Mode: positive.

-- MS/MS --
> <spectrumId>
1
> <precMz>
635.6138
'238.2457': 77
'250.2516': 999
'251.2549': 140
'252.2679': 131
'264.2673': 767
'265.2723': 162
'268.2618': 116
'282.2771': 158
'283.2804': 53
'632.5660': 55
Likely the lipid Cer 41:2;O2 (C41H79NO3, [M+H]+). The selected precursor is its M+1 isotope peak. tR 11.0 min.

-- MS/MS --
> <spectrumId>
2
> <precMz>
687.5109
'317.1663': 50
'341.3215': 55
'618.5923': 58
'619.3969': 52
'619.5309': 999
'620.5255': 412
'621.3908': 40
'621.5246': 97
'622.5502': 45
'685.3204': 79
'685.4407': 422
Likely inorganic or metal-containing ion. tR 11.3 min.

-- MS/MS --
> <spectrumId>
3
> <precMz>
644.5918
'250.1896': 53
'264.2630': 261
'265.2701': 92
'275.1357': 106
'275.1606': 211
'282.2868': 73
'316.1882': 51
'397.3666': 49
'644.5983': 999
Tentatively the lipid Cer 40:1;O2 (C40H79NO3, [M+Na]+). This ion alone may not settle the call. tR 12.0 min.
Peak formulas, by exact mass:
- m/z 644.5983 C40H79NNaO3+ (precursor)
- m/z 397.3666 C25H49O3+
- m/z 264.2630 C16H35NNa+

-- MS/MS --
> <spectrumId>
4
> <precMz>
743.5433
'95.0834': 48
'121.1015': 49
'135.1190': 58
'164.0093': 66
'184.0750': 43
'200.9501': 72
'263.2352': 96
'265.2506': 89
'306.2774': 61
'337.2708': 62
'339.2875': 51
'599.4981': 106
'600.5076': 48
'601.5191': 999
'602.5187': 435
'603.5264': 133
Best ion formula, uncertain: C41H77NO8P+. The selected precursor is its M+1 isotope peak. tR 12.3 min.

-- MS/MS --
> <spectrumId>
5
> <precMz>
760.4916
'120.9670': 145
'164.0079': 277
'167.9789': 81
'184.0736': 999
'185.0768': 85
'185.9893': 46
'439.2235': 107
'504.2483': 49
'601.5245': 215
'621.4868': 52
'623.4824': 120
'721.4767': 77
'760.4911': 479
Best ion formula, uncertain: C43H71NO8P+. tR 12.3 min.
Peak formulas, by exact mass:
- m/z 760.4911 C43H71NO8P+ (precursor)
- m/z 721.4767 C41H70O8P+
- m/z 621.4868 C41H65O4+
- m/z 601.5245 C39H69O4+
- m/z 504.2483 C27H39NO6P+
- m/z 439.2235 C23H36O6P+
- m/z 120.9670 C2H2O4P+

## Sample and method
Source given for the study: animalia
Instrument: maXis
Preparation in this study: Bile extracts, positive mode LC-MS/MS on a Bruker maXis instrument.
Material: bile
Method: positive mode LC-MS/MS, maXis
Data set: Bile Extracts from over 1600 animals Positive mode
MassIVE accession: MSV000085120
